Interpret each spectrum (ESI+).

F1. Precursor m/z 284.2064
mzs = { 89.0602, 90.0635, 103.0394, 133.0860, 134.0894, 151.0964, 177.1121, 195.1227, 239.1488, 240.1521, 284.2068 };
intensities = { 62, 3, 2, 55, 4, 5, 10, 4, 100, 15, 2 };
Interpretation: Tentatively 3,6,9,12,15-Pentaoxaheptadecan-1-ol, CCOCCOCCOCCOCCOCCO (C12H26O6, [M+NH4]+). (p = 0.55). Elutes at 1.1 min.
Peaks: m/z 89.0602 C4H9O2+ (loss of C8H21NO4) | m/z 151.0964 C6H15O4+ (loss of C6H15NO2) | m/z 239.1488 C10H23O6+ (loss of C2H7N) | m/z 284.2068 C12H30NO6+ (precursor)
Candidates for C12H26O6 [M+NH4]+, with the chance of each: 3,6,9,12,15-Pentaoxaheptadecan-1-ol, CCOCCOCCOCCOCCOCCO 0.55 | not listed 0.45

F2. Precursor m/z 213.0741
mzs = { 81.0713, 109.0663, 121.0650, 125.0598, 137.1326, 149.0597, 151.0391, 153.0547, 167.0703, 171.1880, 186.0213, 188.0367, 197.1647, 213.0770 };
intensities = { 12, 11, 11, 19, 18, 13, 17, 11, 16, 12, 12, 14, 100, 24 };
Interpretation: Best ion formula, uncertain: C8H14NaO5+. The call may need more than this one scan. Much of the strong signal is not assigned to this ion. Elutes at 1.1 min.

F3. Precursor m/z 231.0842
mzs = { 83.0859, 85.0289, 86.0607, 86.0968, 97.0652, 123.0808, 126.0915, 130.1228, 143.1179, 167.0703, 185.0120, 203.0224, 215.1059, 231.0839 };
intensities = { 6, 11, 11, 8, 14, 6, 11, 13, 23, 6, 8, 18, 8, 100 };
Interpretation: Small ions: 126.0915 C7H12NO+, 86.0607 C4H8NO+. Formula: undetermined. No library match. Elutes at 0.9 min.

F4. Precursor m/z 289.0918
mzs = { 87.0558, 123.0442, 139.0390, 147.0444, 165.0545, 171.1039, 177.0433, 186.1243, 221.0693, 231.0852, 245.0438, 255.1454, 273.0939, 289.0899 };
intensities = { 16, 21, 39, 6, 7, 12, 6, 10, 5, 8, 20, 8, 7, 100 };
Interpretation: Small ions: 139.0390 C7H7O3+, 123.0442 C7H7O2+, 87.0558 C3H7N2O+. Formula: undetermined. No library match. Elutes at 1.0 min.

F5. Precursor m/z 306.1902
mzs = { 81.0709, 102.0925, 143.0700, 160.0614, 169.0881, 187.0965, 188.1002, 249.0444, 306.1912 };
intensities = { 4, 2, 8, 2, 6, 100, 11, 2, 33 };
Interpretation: Best ion formula, uncertain: C12H29NNaO6+. Another ion of the same compound would help confirm this. (p = 0.87). Elutes at 0.9 min.
Peaks: m/z 143.0700 C7H11O3+ (loss of C5H18NNaO3) | m/z 187.0965 C9H15O4+ (loss of C3H14NNaO2) | m/z 306.1912 C12H29NNaO6+ (precursor)

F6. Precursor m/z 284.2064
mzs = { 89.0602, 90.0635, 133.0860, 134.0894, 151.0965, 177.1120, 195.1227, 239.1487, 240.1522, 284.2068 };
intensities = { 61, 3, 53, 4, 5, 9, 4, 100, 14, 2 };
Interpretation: Tentatively 3,6,9,12,15-Pentaoxaheptadecan-1-ol, CCOCCOCCOCCOCCOCCO (C12H26O6, [M+NH4]+). (p = 0.55). Elutes at 0.9 min.
Peaks: m/z 89.0602 C4H9O2+ (loss of C8H21NO4) | m/z 151.0965 C6H15O4+ (loss of C6H15NO2) | m/z 195.1227 C8H19O5+ (loss of C4H11NO) | m/z 239.1487 C10H23O6+ (loss of C2H7N) | m/z 284.2068 C12H30NO6+ (precursor)
Candidates for C12H26O6 [M+NH4]+, with the chance of each: 3,6,9,12,15-Pentaoxaheptadecan-1-ol, CCOCCOCCOCCOCCOCCO 0.55 | not listed 0.45

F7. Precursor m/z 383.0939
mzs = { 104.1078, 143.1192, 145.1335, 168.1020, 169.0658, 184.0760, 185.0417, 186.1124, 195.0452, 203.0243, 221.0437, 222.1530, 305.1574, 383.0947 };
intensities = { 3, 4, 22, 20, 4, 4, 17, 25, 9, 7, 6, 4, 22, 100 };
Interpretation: Best ion formula, uncertain: C15H20NaO10+. Elutes at 0.9 min.

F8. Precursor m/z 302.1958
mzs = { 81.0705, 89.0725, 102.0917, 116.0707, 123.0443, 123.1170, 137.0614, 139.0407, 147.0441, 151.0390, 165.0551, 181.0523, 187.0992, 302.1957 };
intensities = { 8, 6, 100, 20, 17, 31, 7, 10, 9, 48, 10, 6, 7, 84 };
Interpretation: Tentatively CC1(C)CC(OC(=O)CCC(=O)O)CC(C)(C)N1CCO (C15H27NO5, [M+H]+). (p = 0.69). Elutes at 1.1 min.
Peaks: m/z 81.0705 C6H9+ | m/z 102.0917 C5H12NO+ | m/z 116.0707 C5H10NO2+ (loss of C10H18O3) | m/z 123.0443 C7H7O2+ (loss of C8H21NO3) | m/z 123.1170 C9H15+ (loss of C6H13NO5) | m/z 147.0441 C9H7O2+ (loss of C6H21NO3) | m/z 151.0390 C8H7O3+ (loss of C7H21NO2) | m/z 165.0551 C9H9O3+ (loss of C6H19NO2) | m/z 302.1957 C15H28NO5+ (precursor)
Candidates for C15H27NO5 [M+H]+, with the chance of each: CC1(C)CC(OC(=O)CCC(=O)O)CC(C)(C)N1CCO 0.69 | not listed 0.31

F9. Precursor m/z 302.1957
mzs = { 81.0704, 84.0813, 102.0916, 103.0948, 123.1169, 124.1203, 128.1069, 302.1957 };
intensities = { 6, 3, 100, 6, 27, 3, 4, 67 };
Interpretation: Tentatively CC1(C)CC(OC(=O)CCC(=O)O)CC(C)(C)N1CCO (C15H27NO5, [M+H]+). (p = 0.66). Elutes at 0.8 min.
Peaks: m/z 81.0704 C6H9+ | m/z 102.0916 C5H12NO+ | m/z 123.1169 C9H15+ (loss of C6H13NO5) | m/z 302.1957 C15H28NO5+ (precursor)
Candidates for C15H27NO5 [M+H]+, with the chance of each: CC1(C)CC(OC(=O)CCC(=O)O)CC(C)(C)N1CCO 0.66 | CC1(C)CC(O)CC(C)(C)N1CCOC(=O)CCC(=O)O 0.05 | CCON1C(C)(C)CC(OC(=O)CCC(=O)O)CC1(C)C 0.04 | CC(O)N1C(C)(C)CC(OC(=O)CCC(=O)O)CC1(C)C 0.03 | not listed 0.22

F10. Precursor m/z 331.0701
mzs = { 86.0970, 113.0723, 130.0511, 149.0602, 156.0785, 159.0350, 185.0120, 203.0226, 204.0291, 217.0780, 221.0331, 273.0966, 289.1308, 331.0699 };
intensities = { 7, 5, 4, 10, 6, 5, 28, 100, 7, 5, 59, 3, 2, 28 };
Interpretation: Neutral losses: C6H10O4 to 185.0120. Small ions: 86.0970 C5H12N+. Formula: undetermined. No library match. Elutes at 1.0 min.

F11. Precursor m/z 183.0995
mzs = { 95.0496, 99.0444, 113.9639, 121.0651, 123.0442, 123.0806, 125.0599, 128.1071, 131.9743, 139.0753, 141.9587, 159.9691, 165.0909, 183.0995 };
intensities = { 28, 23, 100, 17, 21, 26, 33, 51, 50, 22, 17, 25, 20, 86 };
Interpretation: Small ions: 125.0599 C7H9O2+, 123.0442 C7H7O2+. Formula: undetermined. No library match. Elutes at 1.1 min.

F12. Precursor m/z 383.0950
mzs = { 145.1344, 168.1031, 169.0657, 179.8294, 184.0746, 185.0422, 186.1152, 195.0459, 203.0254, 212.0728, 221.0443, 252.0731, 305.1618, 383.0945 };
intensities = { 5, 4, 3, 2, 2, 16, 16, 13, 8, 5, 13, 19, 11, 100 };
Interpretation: Composition C15H20NaO10+; not identified further. This scan alone may not settle the call. Elutes at 0.8 min.

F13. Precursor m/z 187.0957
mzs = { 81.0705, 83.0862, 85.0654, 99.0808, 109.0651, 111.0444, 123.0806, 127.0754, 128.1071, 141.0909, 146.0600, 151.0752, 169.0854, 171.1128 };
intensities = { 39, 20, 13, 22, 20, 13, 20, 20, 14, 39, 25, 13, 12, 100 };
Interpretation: Likely formula C9H14O4 ([M+H]+, ion C9H15O4+). This scan alone may not settle the call. (p = 0.76). Elutes at 1.0 min.
Peaks: m/z 81.0705 C6H9+ (loss of C3H6O4) | m/z 83.0862 C6H11+ (loss of C3H4O4) | m/z 85.0654 C5H9O+ (loss of C4H6O3) | m/z 99.0808 C6H11O+ (loss of C3H4O3) | m/z 109.0651 C7H9O+ (loss of C2H6O3) | m/z 111.0444 C6H7O2+ (loss of C3H8O2) | m/z 123.0806 C8H11O+ (loss of CH2O2 + H2O) | m/z 127.0754 C7H11O2+ (loss of C2H4O2) | m/z 141.0909 C8H13O2+ (loss of CH2O2) | m/z 151.0752 C9H11O2+ (loss of 2 H2O) | m/z 169.0854 C9H13O3+ (loss of H2O)

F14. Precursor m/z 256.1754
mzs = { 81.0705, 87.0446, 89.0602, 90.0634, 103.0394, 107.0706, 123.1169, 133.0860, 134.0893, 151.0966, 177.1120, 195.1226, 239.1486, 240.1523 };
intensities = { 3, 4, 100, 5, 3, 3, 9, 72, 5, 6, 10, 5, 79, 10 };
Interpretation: Likely pentaethylene glycol, OCCOCCOCCOCCOCCO (C10H22O6, [M+NH4]+). (p = 0.90). Elutes at 0.8 min.
Peaks: m/z 87.0446 C4H7O2+ (loss of C6H19NO4) | m/z 89.0602 C4H9O2+ (loss of C6H17NO4) | m/z 123.1169 C9H15+ (loss of CH11NO6) | m/z 151.0966 C6H15O4+ (loss of C4H11NO2) | m/z 177.1120 C8H17O4+ (loss of C2H9NO2) | m/z 195.1226 C8H19O5+ (loss of C2H7NO) | m/z 239.1486 C10H23O6+ (loss of NH3)
Candidates for C10H22O6 [M+NH4]+, with the chance of each: pentaethylene glycol, OCCOCCOCCOCCOCCO 0.90 | not listed 0.10

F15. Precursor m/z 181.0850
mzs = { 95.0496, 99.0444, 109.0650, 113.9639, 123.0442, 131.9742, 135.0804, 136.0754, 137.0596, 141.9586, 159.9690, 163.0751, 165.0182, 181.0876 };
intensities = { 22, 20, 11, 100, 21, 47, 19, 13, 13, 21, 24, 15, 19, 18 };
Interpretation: Best ion formula, uncertain: C10H13O3+. Much of the strong signal is not assigned to this ion. Elutes at 0.8 min.

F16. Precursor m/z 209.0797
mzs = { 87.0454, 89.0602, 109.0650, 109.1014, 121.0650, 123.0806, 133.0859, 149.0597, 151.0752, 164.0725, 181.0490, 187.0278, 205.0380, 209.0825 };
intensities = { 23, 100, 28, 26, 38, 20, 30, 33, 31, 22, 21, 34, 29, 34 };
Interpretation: Best ion formula, uncertain: C11H13O4+. Elutes at 1.1 min.

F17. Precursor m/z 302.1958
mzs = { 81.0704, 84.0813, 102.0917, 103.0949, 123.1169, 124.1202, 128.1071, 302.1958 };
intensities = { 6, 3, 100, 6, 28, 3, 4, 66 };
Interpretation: Tentatively CC1(C)CC(OC(=O)CCC(=O)O)CC(C)(C)N1CCO (C15H27NO5, [M+H]+). (p = 0.66). Elutes at 0.9 min.
Peaks: m/z 81.0704 C6H9+ | m/z 102.0917 C5H12NO+ | m/z 123.1169 C9H15+ (loss of C6H13NO5) | m/z 302.1958 C15H28NO5+ (precursor)
Candidates for C15H27NO5 [M+H]+, with the chance of each: CC1(C)CC(OC(=O)CCC(=O)O)CC(C)(C)N1CCO 0.66 | CC1(C)CC(O)CC(C)(C)N1CCOC(=O)CCC(=O)O 0.05 | CCON1C(C)(C)CC(OC(=O)CCC(=O)O)CC1(C)C 0.04 | CC(O)N1C(C)(C)CC(OC(=O)CCC(=O)O)CC1(C)C 0.03 | not listed 0.22

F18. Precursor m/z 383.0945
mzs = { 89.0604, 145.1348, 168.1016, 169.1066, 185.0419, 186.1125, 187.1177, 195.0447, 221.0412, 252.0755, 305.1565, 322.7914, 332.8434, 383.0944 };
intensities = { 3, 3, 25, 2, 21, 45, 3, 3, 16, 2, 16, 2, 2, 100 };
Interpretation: Likely formula C15H20O10 ([M+Na]+, ion C15H20NaO10+). Elutes at 1.0 min.

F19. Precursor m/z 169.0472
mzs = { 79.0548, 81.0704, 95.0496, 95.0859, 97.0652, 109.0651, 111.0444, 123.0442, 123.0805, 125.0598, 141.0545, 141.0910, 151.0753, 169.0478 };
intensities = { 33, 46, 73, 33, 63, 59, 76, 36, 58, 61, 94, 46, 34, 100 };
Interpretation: Best ion formula, uncertain: C6H10NaO4+. This scan alone may not settle the call. Elutes at 0.8 min.

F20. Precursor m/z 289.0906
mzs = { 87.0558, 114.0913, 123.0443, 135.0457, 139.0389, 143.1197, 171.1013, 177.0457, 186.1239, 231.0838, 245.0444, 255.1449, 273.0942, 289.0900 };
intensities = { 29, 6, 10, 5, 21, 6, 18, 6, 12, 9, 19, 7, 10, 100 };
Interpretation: Small ions: 123.0443 C7H7O2+, 114.0913 C6H12NO+, 87.0558 C3H7N2O+. Formula: undetermined. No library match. Elutes at 0.9 min.

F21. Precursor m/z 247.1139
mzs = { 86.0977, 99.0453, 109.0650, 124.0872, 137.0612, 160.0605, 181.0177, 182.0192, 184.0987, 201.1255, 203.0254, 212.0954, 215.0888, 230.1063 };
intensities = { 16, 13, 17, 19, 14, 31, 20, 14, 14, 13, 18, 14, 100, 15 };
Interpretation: Neutral losses: CH4O to 215.0888. Small ions: 109.0650 C7H9O+. Formula: undetermined. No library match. Elutes at 0.8 min.

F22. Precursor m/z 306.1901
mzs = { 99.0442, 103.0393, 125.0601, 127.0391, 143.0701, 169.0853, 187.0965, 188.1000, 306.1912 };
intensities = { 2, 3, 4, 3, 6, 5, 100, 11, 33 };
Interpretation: Best ion formula, uncertain: C12H29NNaO6+. Another ion of the same compound would help confirm this. (p = 0.77). Elutes at 1.1 min.
Peaks: m/z 143.0701 C7H11O3+ (loss of C5H18NNaO3) | m/z 169.0853 C9H13O3+ (loss of C3H16NNaO3) | m/z 187.0965 C9H15O4+ (loss of C3H14NNaO2) | m/z 306.1912 C12H29NNaO6+ (precursor)

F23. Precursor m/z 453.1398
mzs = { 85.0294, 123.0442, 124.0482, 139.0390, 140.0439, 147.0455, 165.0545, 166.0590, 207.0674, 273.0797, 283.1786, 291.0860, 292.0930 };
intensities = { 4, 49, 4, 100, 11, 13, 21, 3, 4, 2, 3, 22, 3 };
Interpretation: [M+H]+ of C21H24O11; a weak lead is Catechin 7-O-glucopyranoside, OCC1OC(Oc2cc(O)c3c(c2)OC(c2ccc(O)c(O)c2)C(O)C3)C(O)C(O)C1O or something close to it. (p = 0.50). Elutes at 1.1 min.
Peaks: m/z 123.0442 C7H7O2+ | m/z 139.0390 C7H7O3+ | m/z 165.0545 C9H9O3+ | m/z 291.0860 C15H15O6+ (loss of C6H10O5)
Candidates for C21H24O11 [M+H]+, with the chance of each: Catechin 7-O-glucopyranoside, OCC1OC(Oc2cc(O)c3c(c2)OC(c2ccc(O)c(O)c2)C(O)C3)C(O)C(O)C1O 0.50 | Catechin-5-O-glucoside, OCC1OC(Oc2cc(O)cc3c2CC(O)C(c2ccc(O)c(O)c2)O3)C(O)C(O)C1O 0.17 | Catechin 4'-O-glucopyranoside, OCC1OC(Oc2ccc(C3Oc4cc(O)cc(O)c4CC3O)cc2O)C(O)C(O)C1O 0.07 | Catechin 3'-glucoside, OCC1OC(Oc2cc(C3Oc4cc(O)cc(O)c4CC3O)ccc2O)C(O)C(O)C1O 0.05 | not listed 0.21

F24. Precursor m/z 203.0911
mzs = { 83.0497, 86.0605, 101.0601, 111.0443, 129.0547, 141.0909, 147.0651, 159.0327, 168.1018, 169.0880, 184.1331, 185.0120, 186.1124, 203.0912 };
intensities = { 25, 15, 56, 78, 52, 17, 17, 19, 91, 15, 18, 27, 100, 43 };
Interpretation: Composition C9H15O5+; not identified further. This scan alone may not settle the call. Elutes at 0.9 min.

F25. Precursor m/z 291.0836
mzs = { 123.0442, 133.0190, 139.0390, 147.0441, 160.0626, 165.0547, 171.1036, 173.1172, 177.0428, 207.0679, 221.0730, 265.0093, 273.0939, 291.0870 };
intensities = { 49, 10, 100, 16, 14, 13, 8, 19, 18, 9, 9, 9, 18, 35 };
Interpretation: Small ions: 139.0390 C7H7O3+, 123.0442 C7H7O2+. Formula: undetermined. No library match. Elutes at 1.0 min.

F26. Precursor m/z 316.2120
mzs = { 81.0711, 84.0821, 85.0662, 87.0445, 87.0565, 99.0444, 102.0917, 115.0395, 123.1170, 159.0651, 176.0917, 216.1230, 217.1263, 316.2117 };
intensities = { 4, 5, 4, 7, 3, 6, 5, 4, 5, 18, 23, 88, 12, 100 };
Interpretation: Tentatively COC(=O)CCC(=O)OCCN1C(C)(C)CC(O)CC1(C)C (C16H29NO5, [M+H]+). (p = 0.64). Elutes at 1.0 min.
Peaks: m/z 87.0445 C4H7O2+ | m/z 99.0444 C5H7O2+ | m/z 102.0917 C5H12NO+ | m/z 115.0395 C5H7O3+ | m/z 123.1170 C9H15+ (loss of C7H15NO5) | m/z 159.0651 C7H11O4+ (loss of C9H19NO) | m/z 176.0917 C7H14NO4+ (loss of C9H16O) | m/z 216.1230 C10H18NO4+ (loss of C6H12O) | m/z 316.2117 C16H30NO5+ (precursor)
Candidates for C16H29NO5 [M+H]+, with the chance of each: COC(=O)CCC(=O)OCCN1C(C)(C)CC(O)CC1(C)C 0.64 | C=C(CC(=O)OC)OOCCN1C(C)(C)CC(O)CC1(C)C 0.06 | COC(=O)CCC(=O)OCCN1C(C)(C)CCC(O)C1(C)C 0.03 | not listed 0.27

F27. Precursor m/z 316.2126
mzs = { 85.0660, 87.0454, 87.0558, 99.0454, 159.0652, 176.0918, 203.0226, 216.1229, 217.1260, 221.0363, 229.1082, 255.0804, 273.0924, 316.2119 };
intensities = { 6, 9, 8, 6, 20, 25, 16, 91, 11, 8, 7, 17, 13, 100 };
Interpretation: Likely formula C16H29NO5 ([M+H]+, ion C16H30NO5+). This scan alone may not settle the call. (p = 0.85). Elutes at 1.0 min.
Peaks: m/z 159.0652 C7H11O4+ (loss of C9H19NO) | m/z 176.0918 C7H14NO4+ (loss of C9H16O) | m/z 216.1229 C10H18NO4+ (loss of C6H12O) | m/z 229.1082 C11H17O5+ (loss of C5H13N) | m/z 316.2119 C16H30NO5+ (precursor)
Candidates for C16H29NO5 [M+H]+, with the chance of each: COC(=O)CCC(=O)OCCN1C(C)(C)CC(O)CC1(C)C 0.40 | C=C(CC(=O)OC)OOCCN1C(C)(C)CC(O)CC1(C)C 0.05 | COC(=O)CCC(=O)OCCN1C(C)(C)CCC(O)C1(C)C 0.03 | not listed 0.52

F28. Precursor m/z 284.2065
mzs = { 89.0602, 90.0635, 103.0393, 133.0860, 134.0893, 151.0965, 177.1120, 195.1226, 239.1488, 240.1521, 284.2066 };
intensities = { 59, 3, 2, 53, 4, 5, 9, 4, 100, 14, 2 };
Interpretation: Tentatively 3,6,9,12,15-Pentaoxaheptadecan-1-ol, CCOCCOCCOCCOCCOCCO (C12H26O6, [M+NH4]+). Class: Organooxygen compounds. (p = 0.55). Elutes at 1.0 min.
Peaks: m/z 89.0602 C4H9O2+ (loss of C8H21NO4) | m/z 151.0965 C6H15O4+ (loss of C6H15NO2) | m/z 195.1226 C8H19O5+ (loss of C4H11NO) | m/z 239.1488 C10H23O6+ (loss of C2H7N) | m/z 284.2066 C12H30NO6+ (precursor)
Candidates for C12H26O6 [M+NH4]+, with the chance of each: 3,6,9,12,15-Pentaoxaheptadecan-1-ol, CCOCCOCCOCCOCCOCCO 0.55 | not listed 0.45

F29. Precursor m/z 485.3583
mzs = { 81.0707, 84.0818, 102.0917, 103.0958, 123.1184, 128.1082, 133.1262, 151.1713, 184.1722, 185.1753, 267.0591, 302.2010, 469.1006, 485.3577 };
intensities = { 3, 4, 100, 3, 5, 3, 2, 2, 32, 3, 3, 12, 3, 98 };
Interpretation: Likely formula C26H48N2O6 ([M+H]+, ion C26H49N2O6+). This scan alone may not settle the call. (p = 0.71). Elutes at 1.1 min.
Peaks: m/z 102.0917 C5H12NO+ | m/z 485.3577 C26H49N2O6+ (precursor)
Candidates for C26H48N2O6 [M+H]+, with the chance of each: CC1(C)CC(OC(=O)CCC(=O)OC2CC(C)(C)N(CCO)C(C)(C)C2)CC(C)(C)N1CCO 0.18 | CC(O)N1C(C)(C)CC(OC(=O)CCC(=O)OC2CC(C)(C)N(C(C)O)C(C)(C)C2)CC1(C)C 0.04 | not listed 0.78

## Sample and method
Listed for the study as a whole: Homo sapiens, environmental samples
Instrument: Orbitrap (Q-Exactive)
Preparation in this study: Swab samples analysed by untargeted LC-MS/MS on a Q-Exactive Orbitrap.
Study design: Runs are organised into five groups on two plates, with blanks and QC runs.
Sample: material: swab
Accession: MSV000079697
